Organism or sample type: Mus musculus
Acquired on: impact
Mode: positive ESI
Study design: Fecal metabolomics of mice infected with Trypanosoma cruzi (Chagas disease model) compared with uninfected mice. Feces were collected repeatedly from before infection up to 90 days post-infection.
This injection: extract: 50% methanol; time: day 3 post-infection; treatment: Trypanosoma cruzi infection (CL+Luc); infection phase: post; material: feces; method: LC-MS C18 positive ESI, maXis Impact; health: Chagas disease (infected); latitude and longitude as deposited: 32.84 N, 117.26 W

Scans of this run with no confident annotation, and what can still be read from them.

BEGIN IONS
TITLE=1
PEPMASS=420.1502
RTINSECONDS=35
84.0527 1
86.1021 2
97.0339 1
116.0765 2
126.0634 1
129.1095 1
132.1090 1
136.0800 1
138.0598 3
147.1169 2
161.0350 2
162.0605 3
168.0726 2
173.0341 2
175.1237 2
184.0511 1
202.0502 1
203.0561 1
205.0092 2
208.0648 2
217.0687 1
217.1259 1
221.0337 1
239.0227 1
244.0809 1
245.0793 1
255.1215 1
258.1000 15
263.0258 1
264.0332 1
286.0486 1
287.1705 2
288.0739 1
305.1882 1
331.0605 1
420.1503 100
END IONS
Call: Tentative composition C15H27NNaO11+. This scan alone may not settle the call. Estimated probability 0.83.
Possible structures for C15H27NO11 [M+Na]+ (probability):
beta-Galp-(1->4)-GlcpNAc-OMe, COC1OC(CO)C(OC2OC(CO)C(O)C(O)C2O)C(O)C1NC(C)=O: 0.09
COCC1OC(O)C(NC(C)=O)C(OC2OC(CO)C(O)C(O)C2O)C1O: 0.07
COC1OC(CO)C(O)C(OC2OC(CO)C(O)C(O)C2O)C1NC(C)=O: 0.04
COC1OC(COC2OC(CO)C(O)C(O)C2O)C(O)C(O)C1NC(C)=O: 0.04
COC1OC(CNC(C)=O)C(OC2OC(CO)C(O)C(O)C2O)C(O)C1O: 0.03
something else: 0.73

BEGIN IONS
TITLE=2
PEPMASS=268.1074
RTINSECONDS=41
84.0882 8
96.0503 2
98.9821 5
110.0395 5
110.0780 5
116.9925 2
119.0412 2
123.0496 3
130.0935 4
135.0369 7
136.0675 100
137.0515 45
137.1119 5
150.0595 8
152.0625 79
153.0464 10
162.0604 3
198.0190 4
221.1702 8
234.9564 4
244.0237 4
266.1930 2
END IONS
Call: Tentative composition C10H14N5O4+. This scan alone may not settle the call. Much of the strong signal is not assigned to this ion.

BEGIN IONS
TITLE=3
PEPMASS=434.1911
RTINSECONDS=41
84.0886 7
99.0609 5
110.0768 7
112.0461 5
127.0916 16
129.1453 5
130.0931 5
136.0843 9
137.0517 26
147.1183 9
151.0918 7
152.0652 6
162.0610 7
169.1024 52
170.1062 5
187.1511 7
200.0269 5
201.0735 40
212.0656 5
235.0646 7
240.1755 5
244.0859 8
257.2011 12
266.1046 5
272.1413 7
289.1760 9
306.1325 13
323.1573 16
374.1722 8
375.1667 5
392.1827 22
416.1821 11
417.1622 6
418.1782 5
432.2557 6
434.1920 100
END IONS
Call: Losses from the precursor: NH3 to 417.1622, H2O to 416.1821, C2H2O to 392.1827, C2H4O2 to 374.1722. Likely formula C17H31N5O4S2 ([M+H]+, ion C17H32N5O4S2+). This scan alone may not settle the call. Estimated probability 0.81.

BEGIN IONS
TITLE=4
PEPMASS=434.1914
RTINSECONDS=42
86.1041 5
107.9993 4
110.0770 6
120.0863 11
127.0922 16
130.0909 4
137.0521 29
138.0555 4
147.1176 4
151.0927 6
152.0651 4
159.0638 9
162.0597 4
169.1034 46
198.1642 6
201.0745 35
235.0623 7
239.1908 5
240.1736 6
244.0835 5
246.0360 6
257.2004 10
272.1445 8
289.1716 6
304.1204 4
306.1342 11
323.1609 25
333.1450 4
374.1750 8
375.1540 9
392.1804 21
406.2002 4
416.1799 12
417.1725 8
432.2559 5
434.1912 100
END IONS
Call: Losses from the precursor: H2O to 416.1799, C2H2O to 392.1804. Likely formula C17H31N5O4S2 ([M+H]+, ion C17H32N5O4S2+). This scan alone may not settle the call. Estimated probability 0.79.

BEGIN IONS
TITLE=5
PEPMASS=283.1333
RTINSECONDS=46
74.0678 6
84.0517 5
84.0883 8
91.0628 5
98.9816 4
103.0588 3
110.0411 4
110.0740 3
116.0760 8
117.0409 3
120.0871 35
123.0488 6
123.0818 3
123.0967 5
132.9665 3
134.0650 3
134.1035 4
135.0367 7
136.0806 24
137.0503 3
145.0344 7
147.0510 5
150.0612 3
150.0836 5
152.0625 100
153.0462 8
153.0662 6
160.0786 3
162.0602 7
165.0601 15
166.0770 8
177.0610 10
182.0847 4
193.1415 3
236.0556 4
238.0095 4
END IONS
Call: Tentative composition C13H19N2O5+. Estimated probability 0.69.
Possible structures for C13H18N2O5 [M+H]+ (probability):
Thr-Tyr, CC(O)C(N)C(=O)NC(Cc1ccc(O)cc1)C(=O)O: 0.22
something else: 0.78

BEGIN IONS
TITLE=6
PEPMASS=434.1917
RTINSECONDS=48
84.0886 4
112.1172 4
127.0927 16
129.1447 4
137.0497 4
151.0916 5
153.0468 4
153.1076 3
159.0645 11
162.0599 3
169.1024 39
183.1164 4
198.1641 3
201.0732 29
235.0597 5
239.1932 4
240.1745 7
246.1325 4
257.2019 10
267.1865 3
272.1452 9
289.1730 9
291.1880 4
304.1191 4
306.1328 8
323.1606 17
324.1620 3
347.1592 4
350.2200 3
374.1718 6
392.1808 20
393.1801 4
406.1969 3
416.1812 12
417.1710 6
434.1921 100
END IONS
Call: Losses from the precursor: H2O to 416.1812, C2H2O to 392.1808, C2H4O2 to 374.1718. Likely formula C17H31N5O4S2 ([M+H]+, ion C17H32N5O4S2+). This scan alone may not settle the call. Estimated probability 0.81.

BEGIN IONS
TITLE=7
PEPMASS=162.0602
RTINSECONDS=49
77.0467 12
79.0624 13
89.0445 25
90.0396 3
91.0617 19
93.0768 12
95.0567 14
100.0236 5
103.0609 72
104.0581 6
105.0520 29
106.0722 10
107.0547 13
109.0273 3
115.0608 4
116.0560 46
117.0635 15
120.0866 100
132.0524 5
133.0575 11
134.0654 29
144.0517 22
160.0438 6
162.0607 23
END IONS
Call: Losses from the precursor: CO to 134.0654. Tentative composition C6H12NO2S+. This scan alone may not settle the call. Much of the strong signal is not assigned to this ion.

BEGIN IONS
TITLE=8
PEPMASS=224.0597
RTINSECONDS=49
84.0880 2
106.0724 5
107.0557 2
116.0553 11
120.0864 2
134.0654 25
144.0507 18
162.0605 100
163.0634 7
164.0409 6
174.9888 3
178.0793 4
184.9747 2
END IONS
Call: Tentative composition C7H14NO5S+. This ion alone may not settle the call. Estimated probability 0.69.

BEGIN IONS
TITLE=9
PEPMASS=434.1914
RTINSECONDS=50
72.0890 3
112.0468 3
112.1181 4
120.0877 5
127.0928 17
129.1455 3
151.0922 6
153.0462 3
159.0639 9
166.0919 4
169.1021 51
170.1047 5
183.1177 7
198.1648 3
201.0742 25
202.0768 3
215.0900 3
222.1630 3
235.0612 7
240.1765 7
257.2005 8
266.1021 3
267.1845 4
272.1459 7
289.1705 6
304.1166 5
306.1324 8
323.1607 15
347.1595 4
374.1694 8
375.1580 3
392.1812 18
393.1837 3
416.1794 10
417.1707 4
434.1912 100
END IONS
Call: Losses from the precursor: H2O to 416.1794, C2H2O to 392.1812, C2H4O2 to 374.1694. Likely formula C17H31N5O4S2 ([M+H]+, ion C17H32N5O4S2+). Estimated probability 0.80.

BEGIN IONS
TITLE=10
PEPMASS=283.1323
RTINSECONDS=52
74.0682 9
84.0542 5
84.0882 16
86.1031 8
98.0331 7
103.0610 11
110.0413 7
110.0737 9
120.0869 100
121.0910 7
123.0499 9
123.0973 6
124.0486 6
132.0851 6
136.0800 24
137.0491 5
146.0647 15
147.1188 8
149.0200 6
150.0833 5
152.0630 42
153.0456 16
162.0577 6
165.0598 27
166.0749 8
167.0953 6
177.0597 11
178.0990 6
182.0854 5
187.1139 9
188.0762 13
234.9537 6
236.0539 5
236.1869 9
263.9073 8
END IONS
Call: Tentative composition C13H19N2O5+. This scan alone may not settle the call.

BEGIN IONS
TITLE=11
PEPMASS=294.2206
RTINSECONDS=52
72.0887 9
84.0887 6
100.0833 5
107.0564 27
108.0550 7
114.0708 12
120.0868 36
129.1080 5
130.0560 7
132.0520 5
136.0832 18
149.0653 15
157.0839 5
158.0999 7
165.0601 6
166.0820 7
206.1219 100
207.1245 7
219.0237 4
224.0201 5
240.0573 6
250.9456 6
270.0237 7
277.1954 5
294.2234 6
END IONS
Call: Tentative composition C16H28N3O2+. This scan alone may not settle the call. Much of the strong signal is not assigned to this ion.

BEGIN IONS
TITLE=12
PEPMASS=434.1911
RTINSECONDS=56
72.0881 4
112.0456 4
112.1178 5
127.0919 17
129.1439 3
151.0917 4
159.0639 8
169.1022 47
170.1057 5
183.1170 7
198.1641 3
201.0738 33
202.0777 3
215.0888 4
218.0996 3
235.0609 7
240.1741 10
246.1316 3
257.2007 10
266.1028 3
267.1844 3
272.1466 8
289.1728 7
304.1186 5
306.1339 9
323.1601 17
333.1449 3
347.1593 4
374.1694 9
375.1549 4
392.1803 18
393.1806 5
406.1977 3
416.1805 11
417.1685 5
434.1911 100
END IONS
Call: Losses from the precursor: H2O to 416.1805, C2H2O to 392.1803, C2H4O2 to 374.1694. Likely formula C17H31N5O4S2 ([M+H]+, ion C17H32N5O4S2+). This scan alone may not settle the call. Estimated probability 0.81.

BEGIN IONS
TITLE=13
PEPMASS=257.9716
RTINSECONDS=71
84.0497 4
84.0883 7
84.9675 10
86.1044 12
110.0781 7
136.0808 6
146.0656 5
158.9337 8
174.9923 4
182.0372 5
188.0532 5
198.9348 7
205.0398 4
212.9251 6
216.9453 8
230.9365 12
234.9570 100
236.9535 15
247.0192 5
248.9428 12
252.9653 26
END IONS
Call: Reads as inorganic or metal-containing ion. Estimated probability 0.80.

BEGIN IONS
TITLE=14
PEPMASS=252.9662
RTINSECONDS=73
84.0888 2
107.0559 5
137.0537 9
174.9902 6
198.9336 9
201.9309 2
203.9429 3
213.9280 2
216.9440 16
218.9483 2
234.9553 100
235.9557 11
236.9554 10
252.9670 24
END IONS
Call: Reads as inorganic or metal-containing ion. Estimated probability 0.80.

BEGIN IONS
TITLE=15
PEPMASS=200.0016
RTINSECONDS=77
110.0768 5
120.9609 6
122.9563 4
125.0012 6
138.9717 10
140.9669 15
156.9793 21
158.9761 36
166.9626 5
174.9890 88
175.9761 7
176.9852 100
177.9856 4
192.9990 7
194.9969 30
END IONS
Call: Reads as inorganic or metal-containing ion. Estimated probability 0.80.

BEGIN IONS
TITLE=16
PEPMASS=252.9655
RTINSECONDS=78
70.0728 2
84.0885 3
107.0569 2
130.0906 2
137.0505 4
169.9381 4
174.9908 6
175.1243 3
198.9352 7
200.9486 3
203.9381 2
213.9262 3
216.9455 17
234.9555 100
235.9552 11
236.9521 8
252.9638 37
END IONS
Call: Reads as inorganic or metal-containing ion. Estimated probability 0.80.
